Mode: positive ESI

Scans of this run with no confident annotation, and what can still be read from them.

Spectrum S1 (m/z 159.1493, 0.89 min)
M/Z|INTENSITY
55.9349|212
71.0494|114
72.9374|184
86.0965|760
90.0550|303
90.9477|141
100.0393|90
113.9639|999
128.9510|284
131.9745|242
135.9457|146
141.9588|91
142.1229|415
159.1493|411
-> Neutral losses: NH3 to 142.1229. Assigned ions: 142.1229 C8H16NO+, 86.0965 C5H12N+, 71.0494 C4H7O+. Likely C3:0 Cadaverine, CCC(=O)NCCCCCN (C8H18N2O, [M+H]+). Much of the strong signal is not assigned to this ion.

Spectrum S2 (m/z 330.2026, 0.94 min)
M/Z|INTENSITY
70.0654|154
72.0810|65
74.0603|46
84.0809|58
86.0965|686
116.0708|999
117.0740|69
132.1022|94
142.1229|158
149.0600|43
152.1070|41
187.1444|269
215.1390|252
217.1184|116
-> Fragment formulas: 187.1444 C9H19N2O2+, 116.0708 C5H10NO2+, 86.0965 C5H12N+. [M+H]+ of C15H27N3O5; a weak lead is Ile-Thr-Pro, CCC(C)C(N)C(=O)NC(C(=O)N1CCCC1C(=O)O)C(C)O or something close to it. Likely class: Carboxylic acids and derivatives.
Structure candidates for C15H27N3O5 [M+H]+, most likely first: 9% Ile-Thr-Pro, CCC(C)C(N)C(=O)NC(C(=O)N1CCCC1C(=O)O)C(C)O; 7% Leu-Thr-Pro, CC(C)CC(N)C(=O)NC(C(=O)N1CCCC1C(=O)O)C(C)O; 84% not listed

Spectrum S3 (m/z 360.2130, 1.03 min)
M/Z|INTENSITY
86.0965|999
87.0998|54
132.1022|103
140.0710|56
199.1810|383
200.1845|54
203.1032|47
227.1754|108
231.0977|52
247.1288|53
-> Main product ions: 227.1754 C12H23N2O2+, 199.1810 C11H23N2O+, 86.0965 C5H12N+. Ion C16H30N3O6+, likely [M+H]+ of C16H29N3O6; structure open.
Structure candidates for C16H29N3O6 [M+H]+, most likely first: 11% Ile-Ile-Asp, CCC(C)C(N)C(=O)NC(C(=O)NC(CC(=O)O)C(=O)O)C(C)CC; 9% Ile-Leu-Asp, CCC(C)C(N)C(=O)NC(CC(C)C)C(=O)NC(CC(=O)O)C(=O)O; 8% Leu-Ile-Asp, CCC(C)C(NC(=O)C(N)CC(C)C)C(=O)NC(CC(=O)O)C(=O)O; 6% Leu-Leu-Asp, CC(C)CC(N)C(=O)NC(CC(C)C)C(=O)NC(CC(=O)O)C(=O)O; 66% not listed

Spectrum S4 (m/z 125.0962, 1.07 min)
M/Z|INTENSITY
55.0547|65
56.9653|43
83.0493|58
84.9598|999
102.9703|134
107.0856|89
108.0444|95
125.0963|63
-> Assigned ions: 107.0856 C8H11+, 55.0547 C4H7+. Ion formula probably C8H13O+. Possibly formed in the source. Much of the strong signal is not assigned to this ion.

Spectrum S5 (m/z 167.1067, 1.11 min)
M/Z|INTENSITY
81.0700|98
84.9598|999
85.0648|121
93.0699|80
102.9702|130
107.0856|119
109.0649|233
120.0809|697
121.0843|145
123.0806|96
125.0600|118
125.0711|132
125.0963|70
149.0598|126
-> Neutral losses: C3H6 to 125.0600, C2H4O2 to 107.0856. By mass alone: 125.0711 C6H9N2O+, 120.0809 C8H10N+, 109.0649 C7H9O+, 107.0856 C8H11+, 85.0648 C5H9O+. Often a marker: 120.0809 (phenylalanine immonium); isomers are possible.

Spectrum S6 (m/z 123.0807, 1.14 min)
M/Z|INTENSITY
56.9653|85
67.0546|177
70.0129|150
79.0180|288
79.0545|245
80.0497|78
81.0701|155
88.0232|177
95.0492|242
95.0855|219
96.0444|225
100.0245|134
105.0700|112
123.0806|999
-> Neutral losses: H2O to 105.0700, CO to 95.0855, C2H4 to 95.0492, C2H2O to 81.0701. Fragments: 79.0545 C6H7+, 79.0180 C5H3O+. Ion C8H11O+, likely [M+H]+ of C8H10O; structure open.
Structure candidates for C8H10O [M+H]+, most likely first: 12% 1-Phenylethanol, CC(O)c1ccccc1; 5% 2-Phenylethanol, OCCc1ccccc1; 5% 2-Methylbenzyl alcohol, Cc1ccccc1CO; 78% not listed

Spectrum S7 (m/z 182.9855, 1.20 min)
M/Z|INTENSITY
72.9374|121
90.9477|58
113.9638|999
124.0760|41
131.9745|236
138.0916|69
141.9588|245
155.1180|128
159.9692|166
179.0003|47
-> Reads as inorganic or metal-containing ion.

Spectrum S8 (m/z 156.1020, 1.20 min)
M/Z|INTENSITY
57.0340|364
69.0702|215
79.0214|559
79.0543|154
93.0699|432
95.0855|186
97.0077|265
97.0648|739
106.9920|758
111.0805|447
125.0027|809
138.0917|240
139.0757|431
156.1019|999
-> Neutral losses: NH3 to 139.0757, H2O to 138.0917, CH3NO to 111.0805. Assigned ions: 139.0757 C8H11O2+, 138.0917 C8H12NO+, 111.0805 C7H11O+, 97.0648 C6H9O+, 93.0699 C7H9+, 57.0340 C3H5O+. Ion C8H14NO2+, likely [M+H]+ of C8H13NO2; structure open.

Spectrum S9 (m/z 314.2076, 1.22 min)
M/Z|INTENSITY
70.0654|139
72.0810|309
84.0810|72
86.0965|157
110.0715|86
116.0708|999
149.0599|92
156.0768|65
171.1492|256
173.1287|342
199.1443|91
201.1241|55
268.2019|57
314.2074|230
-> Fragment formulas: 173.1287 C8H17N2O2+, 116.0708 C5H10NO2+, 72.0810 C4H10N+. [M+H]+ of C15H27N3O4; a weak lead is Val-Val-Pro, CC(C)C(N)C(=O)NC(C(=O)N1CCCC1C(=O)O)C(C)C or something close to it. Likely class: Carboxylic acids and derivatives.
Structure candidates for C15H27N3O4 [M+H]+, most likely first: 57% Val-Val-Pro, CC(C)C(N)C(=O)NC(C(=O)N1CCCC1C(=O)O)C(C)C; 43% not listed

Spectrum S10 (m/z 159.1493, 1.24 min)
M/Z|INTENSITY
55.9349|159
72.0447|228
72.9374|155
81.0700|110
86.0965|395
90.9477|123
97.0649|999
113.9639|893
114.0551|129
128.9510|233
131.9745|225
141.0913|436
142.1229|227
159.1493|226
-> Neutral losses: NH3 to 142.1229. Main product ions: 142.1229 C8H16NO+, 86.0965 C5H12N+, 72.0447 C3H6NO+. Ion formula C8H19N2O+; adduct and structure open. Much of the strong signal is not assigned to this ion.

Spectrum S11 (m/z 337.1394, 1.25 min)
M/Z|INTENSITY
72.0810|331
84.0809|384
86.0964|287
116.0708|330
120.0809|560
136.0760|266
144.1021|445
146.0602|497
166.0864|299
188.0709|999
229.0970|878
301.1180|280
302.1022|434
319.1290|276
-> Neutral losses: H2O to 319.1290, H2O + NH3 to 302.1022, 2 H2O to 301.1180. Ion C16H21N2O6+, likely [M+H]+ of C16H20N2O6; structure open. A better scan would help confirm this.

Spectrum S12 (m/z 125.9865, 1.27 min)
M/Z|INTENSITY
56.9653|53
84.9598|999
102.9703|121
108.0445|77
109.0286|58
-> Probably not a sample metabolite as such: calcium adduct ion, CaC3H4NO2+.

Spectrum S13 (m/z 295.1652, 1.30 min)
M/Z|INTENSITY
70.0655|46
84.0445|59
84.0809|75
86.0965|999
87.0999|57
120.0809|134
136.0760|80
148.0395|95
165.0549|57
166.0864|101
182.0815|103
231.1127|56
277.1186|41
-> Peaks explained: 182.0815 C9H12NO3+, 166.0864 C9H12NO2+, 120.0809 C8H10N+, 86.0965 C5H12N+. [M+H]+ of C15H22N2O4; a weak lead is H-Leu-Tyr-OH, CC(C)CC(N)C(=O)NC(Cc1ccc(O)cc1)C(=O)O or something close to it. Likely class: Carboxylic acids and derivatives.
Structure candidates for C15H22N2O4 [M+H]+, most likely first: 54% H-Leu-Tyr-OH, CC(C)CC(N)C(=O)NC(Cc1ccc(O)cc1)C(=O)O; 11% Ile-Tyr, CCC(C)C(N)C(=O)NC(Cc1ccc(O)cc1)C(=O)O; 35% not listed

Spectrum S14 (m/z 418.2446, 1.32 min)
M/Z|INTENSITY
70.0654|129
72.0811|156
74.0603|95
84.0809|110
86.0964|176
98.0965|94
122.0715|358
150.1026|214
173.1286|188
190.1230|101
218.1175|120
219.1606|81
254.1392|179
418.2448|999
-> Fragments: 150.1026 C8H12N3+, 122.0715 C6H8N3+. Ion formula probably C21H32N5O4+.
Structure candidates for C21H31N5O4 [M+H]+, most likely first: 8% O=C1C(O)C2(CCCC2)C(O)C(=O)N1CCCCN1CCN(c2ncccn2)CC1; 7% O=C1OC(C(=O)NCCCCN2CCN(c3ncccn3)CC2)C2(CCCC2)C1O (in silico); 85% not listed

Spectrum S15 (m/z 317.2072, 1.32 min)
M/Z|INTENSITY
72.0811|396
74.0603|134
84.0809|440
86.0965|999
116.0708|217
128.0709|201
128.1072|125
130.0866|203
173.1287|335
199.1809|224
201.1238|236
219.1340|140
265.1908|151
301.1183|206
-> Ion C15H29N2O5+, likely [M+H]+ of C15H28N2O5; structure open. Likely class: Carboxylic acids and derivatives. A better scan would help confirm this.

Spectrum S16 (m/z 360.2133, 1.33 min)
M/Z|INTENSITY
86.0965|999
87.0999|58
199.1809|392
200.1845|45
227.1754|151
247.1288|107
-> Fragments: 247.1288 C10H19N2O5+, 227.1754 C12H23N2O2+, 199.1809 C11H23N2O+, 86.0965 C5H12N+. Ion C16H30N3O6+, likely [M+H]+ of C16H29N3O6; structure open.
Structure candidates for C16H29N3O6 [M+H]+, most likely first: 11% Ile-Ile-Asp, CCC(C)C(N)C(=O)NC(C(=O)NC(CC(=O)O)C(=O)O)C(C)CC; 9% Ile-Leu-Asp, CCC(C)C(N)C(=O)NC(CC(C)C)C(=O)NC(CC(=O)O)C(=O)O; 8% Leu-Ile-Asp, CCC(C)C(NC(=O)C(N)CC(C)C)C(=O)NC(CC(=O)O)C(=O)O; 6% Leu-Leu-Asp, CC(C)CC(N)C(=O)NC(CC(C)C)C(=O)NC(CC(=O)O)C(=O)O; 66% not listed

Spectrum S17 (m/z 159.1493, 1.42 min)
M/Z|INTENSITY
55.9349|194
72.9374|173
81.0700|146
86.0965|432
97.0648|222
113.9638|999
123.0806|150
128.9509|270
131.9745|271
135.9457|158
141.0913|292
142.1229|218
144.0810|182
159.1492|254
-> Neutral losses: NH3 to 142.1229. Fragments: 142.1229 C8H16NO+, 86.0965 C5H12N+, 81.0700 C6H9+. Ion formula C8H19N2O+; adduct and structure open. Possibly formed in the source. Much of the strong signal is not assigned to this ion.

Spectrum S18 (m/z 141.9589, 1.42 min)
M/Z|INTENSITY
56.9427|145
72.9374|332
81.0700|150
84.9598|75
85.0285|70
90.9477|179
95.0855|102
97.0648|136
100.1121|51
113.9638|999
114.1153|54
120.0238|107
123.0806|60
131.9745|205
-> Reads as inorganic or metal-containing ion.

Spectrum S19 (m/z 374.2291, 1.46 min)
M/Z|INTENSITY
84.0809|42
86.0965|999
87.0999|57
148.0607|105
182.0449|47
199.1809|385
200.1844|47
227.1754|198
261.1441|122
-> Peaks explained: 199.1809 C11H23N2O+, 86.0965 C5H12N+. [M+H]+ of C17H31N3O6; a weak lead is Ile-Ile-Glu, CCC(C)C(N)C(=O)NC(C(=O)NC(CCC(=O)O)C(=O)O)C(C)CC or something close to it.
Structure candidates for C17H31N3O6 [M+H]+, most likely first: 16% Ile-Ile-Glu, CCC(C)C(N)C(=O)NC(C(=O)NC(CCC(=O)O)C(=O)O)C(C)CC; 10% Leu-Leu-Glu, CC(C)CC(N)C(=O)NC(CC(C)C)C(=O)NC(CCC(=O)O)C(=O)O; 7% Ile-Leu-Glu, CCC(C)C(N)C(=O)NC(CC(C)C)C(=O)NC(CCC(=O)O)C(=O)O; 5% Leu-Ile-Glu, CCC(C)C(NC(=O)C(N)CC(C)C)C(=O)NC(CCC(=O)O)C(=O)O; 62% not listed

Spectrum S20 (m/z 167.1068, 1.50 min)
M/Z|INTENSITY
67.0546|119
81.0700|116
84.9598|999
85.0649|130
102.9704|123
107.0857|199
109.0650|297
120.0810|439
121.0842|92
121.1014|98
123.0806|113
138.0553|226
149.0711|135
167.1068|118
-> Neutral losses: C2H4O2 to 107.0857. By mass alone: 120.0810 C8H10N+, 109.0650 C7H9O+, 107.0857 C8H11+, 85.0649 C5H9O+, 67.0546 C5H7+. Often a marker: 120.0810 (phenylalanine immonium); isomers are possible.

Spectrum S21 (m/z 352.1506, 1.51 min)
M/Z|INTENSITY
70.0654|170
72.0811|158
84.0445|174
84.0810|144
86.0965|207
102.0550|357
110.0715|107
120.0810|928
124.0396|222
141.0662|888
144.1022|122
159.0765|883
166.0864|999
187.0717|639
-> Assigned ions: 187.0717 C7H11N2O4+, 166.0864 C9H12NO2+, 159.0765 C6H11N2O3+, 141.0662 C6H9N2O2+, 120.0810 C8H10N+, 102.0550 C4H8NO2+. [M+H]+ of C16H21N3O6; a weak lead is Gly-Glu-Phe, NCC(=O)NC(CCC(=O)O)C(=O)NC(Cc1ccccc1)C(=O)O or something close to it. Likely class: Carboxylic acids and derivatives.
Structure candidates for C16H21N3O6 [M+H]+, most likely first: 67% Gly-Glu-Phe, NCC(=O)NC(CCC(=O)O)C(=O)NC(Cc1ccccc1)C(=O)O; 4% Glu-Gly-Phe, NC(CCC(=O)O)C(=O)NCC(=O)NC(Cc1ccccc1)C(=O)O; 29% not listed

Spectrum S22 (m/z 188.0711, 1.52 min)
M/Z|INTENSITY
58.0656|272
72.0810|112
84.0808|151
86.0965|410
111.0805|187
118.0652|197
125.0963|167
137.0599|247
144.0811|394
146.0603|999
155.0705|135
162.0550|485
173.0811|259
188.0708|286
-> Neutral losses: C2H2O to 146.0603, CO2 to 144.0811. Ion formula C11H10NO2+; adduct and structure open. A better scan would help confirm this.

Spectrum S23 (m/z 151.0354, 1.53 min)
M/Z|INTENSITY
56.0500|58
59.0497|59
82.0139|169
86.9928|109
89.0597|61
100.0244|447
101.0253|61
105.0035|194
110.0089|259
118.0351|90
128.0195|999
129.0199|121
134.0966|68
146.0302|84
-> Probably not a sample metabolite as such: magnesium adduct ion, MgC5H7N2O2+.

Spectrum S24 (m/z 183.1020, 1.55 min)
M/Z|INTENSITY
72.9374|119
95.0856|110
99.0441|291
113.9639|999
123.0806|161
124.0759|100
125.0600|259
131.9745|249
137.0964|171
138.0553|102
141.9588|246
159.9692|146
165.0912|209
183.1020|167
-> Neutral losses: H2O to 165.0912, CH2O2 to 137.0964, C2H4O2 to 123.0806. Main product ions: 125.0600 C7H9O2+, 99.0441 C5H7O2+. Ion C10H15O3+, likely [M+H]+ of C10H14O3; structure open. Much of the strong signal is not assigned to this ion.

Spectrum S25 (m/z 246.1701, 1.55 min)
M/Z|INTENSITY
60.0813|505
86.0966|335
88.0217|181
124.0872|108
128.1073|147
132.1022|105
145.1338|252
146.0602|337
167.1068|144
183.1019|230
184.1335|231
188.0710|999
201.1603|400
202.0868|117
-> Ion formula C12H24NO4+; adduct and structure open. A better scan would help confirm this. Much of the strong signal is not assigned to this ion.

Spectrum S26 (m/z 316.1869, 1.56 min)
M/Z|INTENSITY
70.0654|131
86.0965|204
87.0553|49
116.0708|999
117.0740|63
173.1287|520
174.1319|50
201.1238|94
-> Fragment formulas: 201.1238 C9H17N2O3+, 173.1287 C8H17N2O2+, 116.0708 C5H10NO2+, 87.0553 C3H7N2O+, 86.0965 C5H12N+, 70.0654 C4H8N+. Ion C14H26N3O5+, likely [M+H]+ of C14H25N3O5; structure open. Likely class: Carboxylic acids and derivatives.
Structure candidates for C14H25N3O5 [M+H]+, most likely first: 22% Ser-Ile-Pro, CCC(C)C(NC(=O)C(N)CO)C(=O)N1CCCC1C(=O)O; 17% Ser-Leu-Pro, CC(C)CC(NC(=O)C(N)CO)C(=O)N1CCCC1C(=O)O; 61% not listed

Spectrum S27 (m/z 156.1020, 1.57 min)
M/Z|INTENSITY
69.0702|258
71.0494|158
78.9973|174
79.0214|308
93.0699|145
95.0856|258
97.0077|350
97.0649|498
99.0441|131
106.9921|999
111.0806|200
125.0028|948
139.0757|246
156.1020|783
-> Neutral losses: NH3 to 139.0757, CH3NO to 111.0806. Fragment formulas: 97.0649 C6H9O+, 95.0856 C7H11+, 69.0702 C5H9+. Ion C8H14NO2+, likely [M+H]+ of C8H13NO2; structure open.

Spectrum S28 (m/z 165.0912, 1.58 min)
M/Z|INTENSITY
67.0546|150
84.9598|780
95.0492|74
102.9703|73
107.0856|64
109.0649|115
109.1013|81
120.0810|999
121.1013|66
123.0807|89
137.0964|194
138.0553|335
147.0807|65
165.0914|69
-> Neutral losses: CO to 137.0964. By mass alone: 137.0964 C9H13O+, 123.0807 C8H11O+, 120.0810 C8H10N+, 109.0649 C7H9O+, 67.0546 C5H7+. Often a marker: 120.0810 (phenylalanine immonium); isomers are possible.

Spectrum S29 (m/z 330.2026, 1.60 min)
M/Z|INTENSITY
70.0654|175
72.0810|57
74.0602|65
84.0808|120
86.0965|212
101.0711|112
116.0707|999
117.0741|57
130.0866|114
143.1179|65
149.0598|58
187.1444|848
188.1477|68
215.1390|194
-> Peaks explained: 187.1444 C9H19N2O2+, 116.0707 C5H10NO2+. Ion C15H28N3O5+, likely [M+H]+ of C15H27N3O5; structure open. Likely class: Carboxylic acids and derivatives.
Structure candidates for C15H27N3O5 [M+H]+, most likely first: 17% Thr-Ile-Pro, CCC(C)C(NC(=O)C(N)C(C)O)C(=O)N1CCCC1C(=O)O; 9% Thr-Leu-Pro, CC(C)CC(NC(=O)C(N)C(C)O)C(=O)N1CCCC1C(=O)O; 74% not listed
